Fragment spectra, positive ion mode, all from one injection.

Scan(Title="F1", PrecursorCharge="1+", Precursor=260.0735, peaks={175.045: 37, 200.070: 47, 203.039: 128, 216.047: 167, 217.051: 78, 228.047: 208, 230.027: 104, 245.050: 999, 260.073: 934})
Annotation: Ion C14H14NO2S+, likely [M+H]+ of C14H13NO2S; structure open. Confidence 0.86. It comes off at 6.7 min.
Peak assignments: m/z 260.073 C14H14NO2S+ (precursor) | m/z 245.050 C13H11NO2S+• | m/z 230.027 C12H8NO2S+ | m/z 228.047 C13H10NOS+ | m/z 216.047 C12H10NOS+ | m/z 203.039 C11H9NOS+• | m/z 200.070 C12H10NO2+

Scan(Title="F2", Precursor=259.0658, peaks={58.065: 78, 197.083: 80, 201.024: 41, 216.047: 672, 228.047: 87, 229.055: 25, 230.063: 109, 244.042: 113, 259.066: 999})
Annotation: Low-mass fragments fit 58.065 C3H8N+. Ranked ion formulas (unconfirmed): C11H16ClN2OS+ (81% of fragment height); C10H16N2O2PS+ (92% of fragment height). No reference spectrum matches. It comes off at 6.7 min.

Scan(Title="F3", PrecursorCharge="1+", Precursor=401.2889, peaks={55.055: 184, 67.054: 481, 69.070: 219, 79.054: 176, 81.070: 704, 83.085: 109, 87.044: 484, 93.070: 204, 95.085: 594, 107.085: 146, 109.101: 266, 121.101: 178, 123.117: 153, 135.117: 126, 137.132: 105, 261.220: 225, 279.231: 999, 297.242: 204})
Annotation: Tentative composition C22H41O6+. Confidence 0.69. It comes off at 6.7 min.
Peak assignments: m/z 297.242 C18H33O3+ | m/z 279.231 C18H31O2+ | m/z 137.132 C10H17+ | m/z 135.117 C10H15+ | m/z 123.117 C9H15+ | m/z 121.101 C9H13+ | m/z 109.101 C8H13+ | m/z 107.085 C8H11+ | m/z 95.085 C7H11+ | m/z 93.070 C7H9+ | m/z 87.044 C4H7O2+ | m/z 83.085 C6H11+ | m/z 81.070 C6H9+ | m/z 79.054 C6H7+ | m/z 69.070 C5H9+ | m/z 67.054 C5H7+ | m/z 55.055 C4H7+

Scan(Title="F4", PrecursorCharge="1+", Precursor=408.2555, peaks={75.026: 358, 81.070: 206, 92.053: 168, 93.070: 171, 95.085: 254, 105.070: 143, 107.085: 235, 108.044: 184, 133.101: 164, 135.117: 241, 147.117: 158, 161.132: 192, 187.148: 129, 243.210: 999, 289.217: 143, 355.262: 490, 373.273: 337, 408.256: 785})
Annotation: Low-mass fragments fit 161.132 C12H17+, 147.117 C11H15+, 135.117 C10H15+, 133.101 C10H13+, 108.044 C6H6NO+, 107.085 C8H11+, 105.070 C8H9+, 95.085 C7H11+, 93.070 C7H9+, 81.070 C6H9+. No formula scored well. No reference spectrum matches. It comes off at 6.8 min.

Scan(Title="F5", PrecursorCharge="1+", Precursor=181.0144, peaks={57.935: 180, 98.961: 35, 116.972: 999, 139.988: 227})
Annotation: Likely inorganic or metal-containing ion. Confidence 0.80. It comes off at 6.8 min.

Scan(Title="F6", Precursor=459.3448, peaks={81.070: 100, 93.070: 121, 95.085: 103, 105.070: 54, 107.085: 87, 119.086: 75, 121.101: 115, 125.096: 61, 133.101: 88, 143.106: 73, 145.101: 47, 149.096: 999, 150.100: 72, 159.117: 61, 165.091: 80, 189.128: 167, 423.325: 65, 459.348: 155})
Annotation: Tentative composition C29H47O4+. A better scan would help confirm this. Confidence 0.74. It comes off at 6.8 min.
Peak assignments: m/z 459.348 C29H47O4+ (precursor) | m/z 423.325 C29H43O2+ | m/z 189.128 C13H17O+ | m/z 165.091 C10H13O2+ | m/z 159.117 C12H15+ | m/z 149.096 C10H13O+ | m/z 145.101 C11H13+ | m/z 143.106 C8H15O2+ | m/z 133.101 C10H13+ | m/z 125.096 C8H13O+ | m/z 121.101 C9H13+ | m/z 119.086 C9H11+ | m/z 107.085 C8H11+ | m/z 105.070 C8H9+ | m/z 95.085 C7H11+ | m/z 93.070 C7H9+ | m/z 81.070 C6H9+

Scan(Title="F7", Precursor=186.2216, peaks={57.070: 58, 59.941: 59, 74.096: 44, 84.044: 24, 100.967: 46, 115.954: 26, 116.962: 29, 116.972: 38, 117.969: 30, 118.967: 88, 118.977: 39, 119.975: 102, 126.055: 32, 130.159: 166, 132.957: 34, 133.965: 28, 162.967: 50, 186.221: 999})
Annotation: Composition C12H28N+; not identified further. It comes off at 6.8 min.

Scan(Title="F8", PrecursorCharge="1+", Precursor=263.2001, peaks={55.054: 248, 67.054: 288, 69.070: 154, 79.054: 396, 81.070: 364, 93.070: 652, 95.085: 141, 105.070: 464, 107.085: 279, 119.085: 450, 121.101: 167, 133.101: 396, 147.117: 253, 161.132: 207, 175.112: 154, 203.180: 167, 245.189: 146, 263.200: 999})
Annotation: Tentatively the lipid FA 17:3;O (C17H28O3, [M+H-H2O]+). Confidence 0.67. It comes off at 6.9 min.
Peak assignments: m/z 263.200 C17H27O2+ (precursor) | m/z 245.189 C17H25O+ | m/z 203.180 C15H23+ | m/z 175.112 C12H15O+ | m/z 161.132 C12H17+ | m/z 147.117 C11H15+ | m/z 133.101 C10H13+ | m/z 121.101 C9H13+ | m/z 119.085 C9H11+ | m/z 107.085 C8H11+ | m/z 105.070 C8H9+ | m/z 95.085 C7H11+ | m/z 93.070 C7H9+ | m/z 81.070 C6H9+ | m/z 79.054 C6H7+ | m/z 69.070 C5H9+ | m/z 67.054 C5H7+ | m/z 55.054 C4H7+

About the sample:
Source: Mus musculus
Instrument: Q Exactive
Extract: 70% methanol
Material: cecum
Dataset: BAAT knockout mouse metabolome
Tags: Mouse, bile acid, BAAT
MassIVE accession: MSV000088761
